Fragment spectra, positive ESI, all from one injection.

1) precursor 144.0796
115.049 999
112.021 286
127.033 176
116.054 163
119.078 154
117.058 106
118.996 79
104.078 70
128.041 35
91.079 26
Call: Best ion formula, uncertain: C10H10N+. A better scan would help confirm this. Some main peaks are unassigned, so the spectrum may be mixed. RT = 288 s

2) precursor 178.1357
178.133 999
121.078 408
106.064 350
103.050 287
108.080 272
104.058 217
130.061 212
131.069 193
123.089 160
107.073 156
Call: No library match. Formula: undetermined. RT = 287 s

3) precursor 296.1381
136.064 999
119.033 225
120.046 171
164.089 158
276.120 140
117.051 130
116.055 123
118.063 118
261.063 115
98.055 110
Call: [M+H]+ of C12H17N5O4; probably N6,N6-Dimethyladenosine, CN(C)c1ncnc2c1ncn2C1OC(CO)C(O)C1O or a near isomer. A better scan would help confirm this. RT = 286 s.
Peak assignments: 119.033 C4H7O4+ (C8H11N5 lost) | 118.063 C8H8N+ (C4H10N4O4 lost)
Possible structures for C12H17N5O4 [M+H]+ (probability): N6,N6-Dimethyladenosine, CN(C)c1ncnc2c1ncn2C1OC(CO)C(O)C1O, p=0.43 | something else, p=0.57

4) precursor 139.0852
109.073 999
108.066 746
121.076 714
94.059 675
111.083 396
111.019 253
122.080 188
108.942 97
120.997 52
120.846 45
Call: Composition C7H11N2O+; not identified further. A better scan would help confirm this. RT = 267 s

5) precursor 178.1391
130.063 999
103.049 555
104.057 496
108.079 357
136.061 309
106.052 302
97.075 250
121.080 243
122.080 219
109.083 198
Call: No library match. Formula: undetermined. RT = 281 s

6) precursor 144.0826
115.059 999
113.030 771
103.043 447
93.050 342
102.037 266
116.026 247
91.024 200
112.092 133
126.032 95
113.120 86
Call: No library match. Formula candidates: C7H14NS+ 0.41. RT = 292 s

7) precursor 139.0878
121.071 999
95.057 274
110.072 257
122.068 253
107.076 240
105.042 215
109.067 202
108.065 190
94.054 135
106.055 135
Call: Composition C7H11N2O+; not identified further. A better scan would help confirm this. Some main peaks are unassigned, so the spectrum may be mixed. RT = 263 s

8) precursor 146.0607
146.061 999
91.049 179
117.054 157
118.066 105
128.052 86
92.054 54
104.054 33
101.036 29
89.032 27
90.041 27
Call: Composition C9H8NO+; not identified further. A better scan would help confirm this. RT = 314 s

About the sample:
Organism: Bacteria (unidentified marine isolate)
Instrument: micrOTOF-Q II
Study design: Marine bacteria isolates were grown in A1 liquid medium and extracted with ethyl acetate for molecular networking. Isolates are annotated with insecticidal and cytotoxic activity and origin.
Extract: ethyl acetate
Material: bacterial culture extract
Insecticidal activity class: C
Medium: A1 liquid medium
Method: C18 reverse phase, ESI positive, micrOTOF-Q II
Study: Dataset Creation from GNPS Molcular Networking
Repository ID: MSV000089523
